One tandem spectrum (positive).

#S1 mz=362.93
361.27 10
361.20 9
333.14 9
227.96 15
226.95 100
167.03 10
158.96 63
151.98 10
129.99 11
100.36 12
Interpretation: Likely inorganic or metal-containing ion. This scan alone may not settle the call. (p = 0.59). Observed at 12.1 min.

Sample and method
Source given for the study: Montastraea annularis
MS platform: maXis
Study design: Microbial isolates associated with the coral Montastraea annularis were profiled by mass spectrometry for molecular networking. The runs include isolate extracts, a media blank and a solvent blank.
Method: maXis
Data set: M annularis microbial community isolates
